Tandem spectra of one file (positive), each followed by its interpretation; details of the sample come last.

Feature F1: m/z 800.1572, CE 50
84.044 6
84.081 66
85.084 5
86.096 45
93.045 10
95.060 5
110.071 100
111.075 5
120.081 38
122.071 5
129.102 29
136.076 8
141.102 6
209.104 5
Small ions: 141.102 C7H13N2O+, 136.076 C8H10NO+, 129.102 C6H13N2O+, 120.081 C8H10N+, 110.071 C5H8N3+, 93.045 C5H5N2+, 86.096 C5H12N+, 84.081 C5H10N+, 84.044 C4H6NO+. The spectrum may be mixed. Elutes at 16.6 min.

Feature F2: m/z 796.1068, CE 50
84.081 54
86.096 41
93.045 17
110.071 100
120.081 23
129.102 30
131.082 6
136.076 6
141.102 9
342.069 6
Small ions: 141.102 C7H13N2O+, 136.076 C8H10NO+, 131.082 C5H11N2O2+, 129.102 C6H13N2O+, 120.081 C8H10N+, 110.071 C5H8N3+, 93.045 C5H5N2+, 86.096 C5H12N+, 84.081 C5H10N+. The spectrum may be mixed. Elutes at 16.6 min.

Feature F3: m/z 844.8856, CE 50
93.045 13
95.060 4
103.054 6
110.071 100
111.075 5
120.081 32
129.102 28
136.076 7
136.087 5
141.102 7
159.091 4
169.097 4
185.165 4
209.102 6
Small ions: 141.102 C7H13N2O+, 136.076 C8H10NO+, 129.102 C6H13N2O+, 120.081 C8H10N+, 110.071 C5H8N3+, 103.054 C8H7+, 93.045 C5H5N2+. Elutes at 16.6 min.

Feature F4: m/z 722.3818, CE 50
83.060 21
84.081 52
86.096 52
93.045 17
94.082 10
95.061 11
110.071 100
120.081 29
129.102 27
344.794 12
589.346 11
Small ions: 129.102 C6H13N2O+, 120.081 C8H10N+, 110.071 C5H8N3+, 86.096 C5H12N+, 84.081 C5H10N+, 83.060 C4H7N2+. The spectrum may be mixed. Elutes at 16.6 min.

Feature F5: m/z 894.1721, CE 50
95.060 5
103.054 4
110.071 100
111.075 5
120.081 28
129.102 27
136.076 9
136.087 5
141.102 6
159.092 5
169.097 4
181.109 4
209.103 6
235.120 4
Small ions: 141.102 C7H13N2O+, 136.076 C8H10NO+, 129.102 C6H13N2O+, 120.081 C8H10N+, 110.071 C5H8N3+, 95.060 C5H7N2+. The spectrum may be mixed. Elutes at 16.6 min.

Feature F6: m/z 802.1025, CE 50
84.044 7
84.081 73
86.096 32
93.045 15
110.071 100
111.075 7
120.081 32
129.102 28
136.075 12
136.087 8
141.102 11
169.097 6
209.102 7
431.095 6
Small ions: 169.097 C8H13N2O2+, 141.102 C7H13N2O+, 136.087 C7H10N3+, 136.075 C8H10NO+, 129.102 C6H13N2O+, 120.081 C8H10N+, 110.071 C5H8N3+, 93.045 C5H5N2+, 86.096 C5H12N+, 84.081 C5H10N+, 84.044 C4H6NO+. The spectrum may be mixed. Elutes at 16.6 min.

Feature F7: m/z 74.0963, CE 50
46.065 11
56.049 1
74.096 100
The ion is C4H12N+. Class: Organonitrogen compounds. Confidence 1.00. Elutes at 16.6 min.
Assigned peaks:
46.065 C2H8N+ (loss of C2H4)
74.096 precursor

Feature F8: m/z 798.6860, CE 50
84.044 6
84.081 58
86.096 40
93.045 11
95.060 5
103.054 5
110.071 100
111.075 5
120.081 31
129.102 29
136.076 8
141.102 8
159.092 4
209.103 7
Small ions: 141.102 C7H13N2O+, 136.076 C8H10NO+, 129.102 C6H13N2O+, 120.081 C8H10N+, 110.071 C5H8N3+, 103.054 C8H7+, 93.045 C5H5N2+, 86.096 C5H12N+, 84.081 C5H10N+, 84.044 C4H6NO+. The spectrum may be mixed. Elutes at 16.6 min.

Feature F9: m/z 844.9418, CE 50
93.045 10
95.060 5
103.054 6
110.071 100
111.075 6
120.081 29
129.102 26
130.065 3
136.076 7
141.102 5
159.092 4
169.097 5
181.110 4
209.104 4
Small ions: 169.097 C8H13N2O2+, 136.076 C8H10NO+, 129.102 C6H13N2O+, 120.081 C8H10N+, 110.071 C5H8N3+, 103.054 C8H7+, 93.045 C5H5N2+. The spectrum may be mixed. Elutes at 16.6 min.

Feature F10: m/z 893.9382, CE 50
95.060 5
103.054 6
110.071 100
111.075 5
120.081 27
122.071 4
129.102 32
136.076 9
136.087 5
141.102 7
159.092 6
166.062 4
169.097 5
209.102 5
Small ions: 159.092 C10H11N2+, 141.102 C7H13N2O+, 136.076 C8H10NO+, 129.102 C6H13N2O+, 120.081 C8H10N+, 110.071 C5H8N3+, 103.054 C8H7+, 95.060 C5H7N2+. The spectrum may be mixed. Elutes at 16.6 min.

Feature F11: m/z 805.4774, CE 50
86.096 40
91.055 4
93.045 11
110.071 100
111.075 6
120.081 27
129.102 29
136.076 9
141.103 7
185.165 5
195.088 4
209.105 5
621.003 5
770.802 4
Small ions: 136.076 C8H10NO+, 129.102 C6H13N2O+, 120.081 C8H10N+, 110.071 C5H8N3+, 93.045 C5H5N2+, 86.096 C5H12N+. The spectrum may be mixed. Elutes at 16.6 min.

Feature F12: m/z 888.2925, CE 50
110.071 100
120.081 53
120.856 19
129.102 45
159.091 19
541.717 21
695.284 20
Small ions: 129.102 C6H13N2O+, 120.081 C8H10N+, 110.071 C5H8N3+. The spectrum may be mixed. Elutes at 16.6 min.

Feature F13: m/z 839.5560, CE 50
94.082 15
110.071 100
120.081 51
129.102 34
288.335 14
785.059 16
Small ions: 129.102 C6H13N2O+, 120.081 C8H10N+, 110.071 C5H8N3+. The spectrum may be mixed. Elutes at 16.6 min.

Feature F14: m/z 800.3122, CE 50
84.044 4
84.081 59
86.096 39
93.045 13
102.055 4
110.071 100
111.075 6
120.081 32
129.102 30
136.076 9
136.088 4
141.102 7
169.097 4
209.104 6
Small ions: 141.102 C7H13N2O+, 136.076 C8H10NO+, 129.102 C6H13N2O+, 120.081 C8H10N+, 110.071 C5H8N3+, 93.045 C5H5N2+, 86.096 C5H12N+, 84.081 C5H10N+. The spectrum may be mixed. Elutes at 16.6 min.

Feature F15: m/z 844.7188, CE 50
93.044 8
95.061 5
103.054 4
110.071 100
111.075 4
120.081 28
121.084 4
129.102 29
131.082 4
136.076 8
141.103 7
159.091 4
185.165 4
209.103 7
Small ions: 136.076 C8H10NO+, 129.102 C6H13N2O+, 120.081 C8H10N+, 110.071 C5H8N3+, 93.044 C5H5N2+. The spectrum may be mixed. Elutes at 16.6 min.

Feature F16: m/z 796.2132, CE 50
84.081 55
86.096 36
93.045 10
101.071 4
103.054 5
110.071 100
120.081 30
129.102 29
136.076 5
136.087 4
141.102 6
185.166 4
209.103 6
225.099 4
Small ions: 141.102 C7H13N2O+, 129.102 C6H13N2O+, 120.081 C8H10N+, 110.071 C5H8N3+, 103.054 C8H7+, 93.045 C5H5N2+, 86.096 C5H12N+, 84.081 C5H10N+. The spectrum may be mixed. Elutes at 16.6 min.

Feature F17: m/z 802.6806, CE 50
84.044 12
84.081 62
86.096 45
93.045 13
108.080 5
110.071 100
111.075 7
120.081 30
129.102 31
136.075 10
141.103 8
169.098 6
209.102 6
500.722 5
Small ions: 136.075 C8H10NO+, 129.102 C6H13N2O+, 120.081 C8H10N+, 110.071 C5H8N3+, 93.045 C5H5N2+, 86.096 C5H12N+, 84.081 C5H10N+, 84.044 C4H6NO+. Elutes at 16.6 min.

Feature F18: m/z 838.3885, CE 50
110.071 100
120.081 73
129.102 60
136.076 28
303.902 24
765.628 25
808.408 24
Small ions: 136.076 C8H10NO+, 129.102 C6H13N2O+, 120.081 C8H10N+, 110.071 C5H8N3+. Elutes at 16.6 min.

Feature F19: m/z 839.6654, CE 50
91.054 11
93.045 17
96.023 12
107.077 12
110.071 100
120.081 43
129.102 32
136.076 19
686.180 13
Small ions: 136.076 C8H10NO+, 129.102 C6H13N2O+, 110.071 C5H8N3+, 93.045 C5H5N2+, 91.054 C7H7+. Elutes at 16.6 min.

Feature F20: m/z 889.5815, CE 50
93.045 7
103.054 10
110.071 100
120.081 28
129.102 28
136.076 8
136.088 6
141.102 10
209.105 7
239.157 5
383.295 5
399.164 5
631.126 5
Small ions: 141.102 C7H13N2O+, 136.076 C8H10NO+, 129.102 C6H13N2O+, 120.081 C8H10N+, 110.071 C5H8N3+, 103.054 C8H7+, 93.045 C5H5N2+. The spectrum may be mixed. Elutes at 16.6 min.

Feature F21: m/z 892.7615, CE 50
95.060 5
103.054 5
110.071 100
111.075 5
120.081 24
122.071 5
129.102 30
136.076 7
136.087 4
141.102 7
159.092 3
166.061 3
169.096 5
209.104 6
Small ions: 141.102 C7H13N2O+, 136.076 C8H10NO+, 129.102 C6H13N2O+, 120.081 C8H10N+, 110.071 C5H8N3+. The spectrum may be mixed. Elutes at 16.6 min.

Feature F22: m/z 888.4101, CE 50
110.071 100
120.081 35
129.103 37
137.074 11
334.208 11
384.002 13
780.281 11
Small ions: 120.081 C8H10N+, 110.071 C5H8N3+. The spectrum may be mixed. Elutes at 16.6 min.

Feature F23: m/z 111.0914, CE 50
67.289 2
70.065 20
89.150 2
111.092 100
The ion is C6H11N2+. A better scan would help confirm this. Confidence 0.97. Elutes at 16.6 min.
Assigned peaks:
70.065 C4H8N+ (loss of C2H3N)
111.092 precursor

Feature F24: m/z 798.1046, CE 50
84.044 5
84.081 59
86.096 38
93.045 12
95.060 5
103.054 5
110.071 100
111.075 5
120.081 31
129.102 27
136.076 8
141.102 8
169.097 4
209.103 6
Small ions: 141.102 C7H13N2O+, 136.076 C8H10NO+, 129.102 C6H13N2O+, 120.081 C8H10N+, 110.071 C5H8N3+, 103.054 C8H7+, 93.045 C5H5N2+, 86.096 C5H12N+, 84.081 C5H10N+, 84.044 C4H6NO+. The spectrum may be mixed. Elutes at 16.6 min.

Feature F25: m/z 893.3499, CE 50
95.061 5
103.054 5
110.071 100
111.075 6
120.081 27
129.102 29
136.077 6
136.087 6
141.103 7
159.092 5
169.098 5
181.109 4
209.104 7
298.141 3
Small ions: 129.102 C6H13N2O+, 120.081 C8H10N+, 110.071 C5H8N3+. The spectrum may be mixed. Elutes at 16.6 min.

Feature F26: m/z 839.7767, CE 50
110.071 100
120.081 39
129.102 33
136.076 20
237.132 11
Small ions: 136.076 C8H10NO+, 129.102 C6H13N2O+, 120.081 C8H10N+, 110.071 C5H8N3+. The spectrum may be mixed. Elutes at 16.6 min.

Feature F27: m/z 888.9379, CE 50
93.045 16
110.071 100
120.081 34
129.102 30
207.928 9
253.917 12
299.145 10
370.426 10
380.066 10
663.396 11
Small ions: 129.102 C6H13N2O+, 120.081 C8H10N+, 110.071 C5H8N3+, 93.045 C5H5N2+. The spectrum may be mixed. Elutes at 16.6 min.

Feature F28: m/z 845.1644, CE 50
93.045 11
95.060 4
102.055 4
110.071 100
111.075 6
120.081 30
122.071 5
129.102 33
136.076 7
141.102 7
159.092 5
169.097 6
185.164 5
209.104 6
Small ions: 169.097 C8H13N2O2+, 141.102 C7H13N2O+, 136.076 C8H10NO+, 129.102 C6H13N2O+, 122.071 C6H8N3+, 120.081 C8H10N+, 110.071 C5H8N3+, 93.045 C5H5N2+. The spectrum may be mixed. Elutes at 16.6 min.

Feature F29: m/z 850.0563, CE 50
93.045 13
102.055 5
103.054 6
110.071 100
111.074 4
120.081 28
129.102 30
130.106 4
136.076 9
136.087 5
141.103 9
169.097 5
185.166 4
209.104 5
Small ions: 136.076 C8H10NO+, 129.102 C6H13N2O+, 120.081 C8H10N+, 110.071 C5H8N3+, 103.054 C8H7+, 93.045 C5H5N2+. The spectrum may be mixed. Elutes at 16.6 min.

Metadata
Source: Homo sapiens (uninfected)
Acquired on: Thermo Orbitrap Exploris 240
Sample: health: uninfected; material: red blood cells; time: 8 h; dose: 41 µM; chromatography: HILIC; Atlantis Premier BEH Z-HILIC (100 x 2.1mm, 1.7um)
Dataset: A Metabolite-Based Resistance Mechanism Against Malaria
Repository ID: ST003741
